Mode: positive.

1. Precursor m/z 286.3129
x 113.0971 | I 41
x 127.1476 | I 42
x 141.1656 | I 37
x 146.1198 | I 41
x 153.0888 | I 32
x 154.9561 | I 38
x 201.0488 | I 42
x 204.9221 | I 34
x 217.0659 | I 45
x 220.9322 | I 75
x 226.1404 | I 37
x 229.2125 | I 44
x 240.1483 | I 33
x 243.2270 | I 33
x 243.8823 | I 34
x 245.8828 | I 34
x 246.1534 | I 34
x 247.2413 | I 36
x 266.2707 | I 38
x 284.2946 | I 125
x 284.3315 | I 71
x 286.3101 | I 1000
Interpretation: Best ion formula, uncertain: C18H40NO+. This scan alone may not settle the call. Observed at 583 s.

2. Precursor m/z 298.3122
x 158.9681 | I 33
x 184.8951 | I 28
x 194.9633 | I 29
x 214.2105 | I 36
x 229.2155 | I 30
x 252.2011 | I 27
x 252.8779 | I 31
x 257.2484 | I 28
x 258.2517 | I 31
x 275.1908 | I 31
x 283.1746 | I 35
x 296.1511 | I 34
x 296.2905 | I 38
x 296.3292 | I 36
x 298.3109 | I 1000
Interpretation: Best ion formula, uncertain: C19H40NO+. This scan alone may not settle the call. Observed at 589 s.

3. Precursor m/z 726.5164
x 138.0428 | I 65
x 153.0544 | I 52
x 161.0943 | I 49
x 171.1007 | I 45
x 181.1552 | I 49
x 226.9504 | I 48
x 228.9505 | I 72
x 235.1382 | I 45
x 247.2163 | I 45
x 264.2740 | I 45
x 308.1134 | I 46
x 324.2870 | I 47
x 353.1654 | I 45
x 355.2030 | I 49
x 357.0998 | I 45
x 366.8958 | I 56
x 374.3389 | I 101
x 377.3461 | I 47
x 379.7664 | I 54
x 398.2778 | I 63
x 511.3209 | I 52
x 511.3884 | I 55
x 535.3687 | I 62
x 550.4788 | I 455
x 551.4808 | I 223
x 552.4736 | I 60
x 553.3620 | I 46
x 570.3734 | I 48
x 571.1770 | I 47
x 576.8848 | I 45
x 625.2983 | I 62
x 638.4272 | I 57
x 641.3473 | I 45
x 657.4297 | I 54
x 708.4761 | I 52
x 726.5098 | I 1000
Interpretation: Likely formula C38H73NO10 ([M+Na]+, ion C38H73NNaO10+). Class: Sphingolipids. This ion alone may not settle the call. Estimated probability 0.80. Observed at 591 s.
Peak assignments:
- 153.0544 = C8H9O3+
- 181.1552 = C10H22NaO+
- 511.3209 = C26H48NaO8+
- 511.3884 = C26H55O9+
- 550.4788 = C32H65NNaO4+
- 638.4272 = C33H61NNaO9+
- 726.5098 = precursor

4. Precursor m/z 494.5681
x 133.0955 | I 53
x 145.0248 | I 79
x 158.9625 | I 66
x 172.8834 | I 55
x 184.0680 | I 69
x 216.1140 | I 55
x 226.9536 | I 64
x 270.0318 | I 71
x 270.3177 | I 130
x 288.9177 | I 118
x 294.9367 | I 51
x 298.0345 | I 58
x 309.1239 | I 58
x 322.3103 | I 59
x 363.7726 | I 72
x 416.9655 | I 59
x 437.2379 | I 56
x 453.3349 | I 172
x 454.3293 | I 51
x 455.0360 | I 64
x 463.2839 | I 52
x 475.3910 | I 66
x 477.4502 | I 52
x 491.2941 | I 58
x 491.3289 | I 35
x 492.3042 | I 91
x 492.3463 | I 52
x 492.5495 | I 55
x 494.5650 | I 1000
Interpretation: Best ion formula, uncertain: C34H72N+. This scan alone may not settle the call. Observed at 591 s.

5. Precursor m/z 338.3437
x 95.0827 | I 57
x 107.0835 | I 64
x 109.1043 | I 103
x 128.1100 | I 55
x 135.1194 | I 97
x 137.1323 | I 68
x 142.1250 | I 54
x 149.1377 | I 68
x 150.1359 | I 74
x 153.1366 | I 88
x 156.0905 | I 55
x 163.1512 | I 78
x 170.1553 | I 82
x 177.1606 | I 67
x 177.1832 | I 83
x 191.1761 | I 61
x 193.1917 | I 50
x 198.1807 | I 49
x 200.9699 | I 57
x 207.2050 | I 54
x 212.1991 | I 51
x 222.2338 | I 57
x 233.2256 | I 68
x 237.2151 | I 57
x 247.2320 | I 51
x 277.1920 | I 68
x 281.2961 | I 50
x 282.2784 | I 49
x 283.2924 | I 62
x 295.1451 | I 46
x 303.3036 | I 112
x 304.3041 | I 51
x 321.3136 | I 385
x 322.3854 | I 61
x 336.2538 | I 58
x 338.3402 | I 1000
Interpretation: Tentatively the lipid FA 22:1 amide (C22H43NO, [M+H]+). Observed at 605 s.

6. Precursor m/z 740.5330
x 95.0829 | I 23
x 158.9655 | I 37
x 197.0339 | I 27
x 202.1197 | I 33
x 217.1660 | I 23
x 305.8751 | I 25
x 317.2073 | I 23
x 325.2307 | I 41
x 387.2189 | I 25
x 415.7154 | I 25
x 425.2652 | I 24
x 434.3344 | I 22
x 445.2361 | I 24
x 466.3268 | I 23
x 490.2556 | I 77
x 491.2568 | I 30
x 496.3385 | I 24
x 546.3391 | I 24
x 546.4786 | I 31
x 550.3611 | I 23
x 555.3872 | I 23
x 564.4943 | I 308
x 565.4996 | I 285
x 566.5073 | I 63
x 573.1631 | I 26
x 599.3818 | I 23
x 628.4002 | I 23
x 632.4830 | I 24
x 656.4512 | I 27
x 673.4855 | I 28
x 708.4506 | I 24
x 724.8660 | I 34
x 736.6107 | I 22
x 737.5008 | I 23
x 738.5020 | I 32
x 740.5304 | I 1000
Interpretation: Tentatively CCCCCCCCCCCCCCCC(O)C(COC1OC(C(=O)O)C(O)C(O)C1O)NC(=O)C(O)CCCCCCCCCCCCC or a related isomer (C39H75NO10, [M+Na]+). Class: Sphingolipids. This ion alone may not settle the call. Estimated probability 0.70. Observed at 609 s.
Peak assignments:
- 202.1197 = C11H17NNaO+
- 445.2361 = C20H38NaO9+
- 564.4943 = C33H67NNaO4+
- 599.3818 = C30H56NaO10+
- 628.4002 = C31H59NNaO10+
- 740.5304 = precursor

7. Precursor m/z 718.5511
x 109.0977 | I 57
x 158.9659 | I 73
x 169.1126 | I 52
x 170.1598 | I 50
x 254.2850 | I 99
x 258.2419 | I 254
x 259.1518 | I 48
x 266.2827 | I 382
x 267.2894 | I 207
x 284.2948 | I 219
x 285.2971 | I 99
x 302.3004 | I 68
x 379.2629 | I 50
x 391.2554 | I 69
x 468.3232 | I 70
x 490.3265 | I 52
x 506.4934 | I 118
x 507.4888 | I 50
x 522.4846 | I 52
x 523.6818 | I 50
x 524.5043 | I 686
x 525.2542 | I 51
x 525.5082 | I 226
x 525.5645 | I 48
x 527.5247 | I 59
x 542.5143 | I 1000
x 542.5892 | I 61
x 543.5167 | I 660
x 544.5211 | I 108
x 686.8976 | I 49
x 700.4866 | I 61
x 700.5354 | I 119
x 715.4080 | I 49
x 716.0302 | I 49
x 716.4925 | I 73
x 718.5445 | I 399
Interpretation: [M+H]+ of C39H75NO10; probably CCCCCCCCCCCCCCCC(O)C(COC1OC(C(=O)O)C(O)C(O)C1O)NC(=O)C(O)CCCCCCCCCCCCC or a near isomer. Class: Sphingolipids. Estimated probability 0.72. Observed at 610 s.
Structure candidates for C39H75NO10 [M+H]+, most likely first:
- CCCCCCCCCCCCCCCC(O)C(COC1OC(C(=O)O)C(O)C(O)C1O)NC(=O)C(O)CCCCCCCCCCCCC (0.72)
- other (0.28)
Peak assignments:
- 254.2850 = C17H36N+
- 258.2419 = C15H32NO2+
- 259.1518 = C13H23O5+
- 266.2827 = C18H36N+
- 284.2948 = C18H38NO+
- 379.2629 = C26H35O2+
- 506.4934 = C33H64NO2+
- 507.4888 = C37H63+
- 522.4846 = C33H64NO3+
- 524.5043 = C33H66NO3+
- 525.5645 = C35H73O2+
- 542.5143 = C33H68NO4+
- 543.5167 = C37H67O2+
- 700.5354 = C39H74NO9+
- 718.5445 = precursor

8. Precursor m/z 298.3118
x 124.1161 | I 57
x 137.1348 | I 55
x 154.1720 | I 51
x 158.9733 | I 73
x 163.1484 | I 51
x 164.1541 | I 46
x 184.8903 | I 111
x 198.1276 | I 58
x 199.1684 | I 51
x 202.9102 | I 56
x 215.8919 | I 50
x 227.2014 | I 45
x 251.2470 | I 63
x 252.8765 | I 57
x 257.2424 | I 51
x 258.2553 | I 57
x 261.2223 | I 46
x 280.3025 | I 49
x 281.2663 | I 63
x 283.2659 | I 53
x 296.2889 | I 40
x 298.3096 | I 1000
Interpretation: Best ion formula, uncertain: C19H40NO+. This scan alone may not settle the call. Observed at 626 s.

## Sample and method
Organism: Cyanobacteria
Instrument: maXis
Preparation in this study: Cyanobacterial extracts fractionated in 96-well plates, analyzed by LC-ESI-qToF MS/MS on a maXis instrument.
Sample: method: LC-ESI-qToF MS/MS, maXis
Study: Cyanobacteria
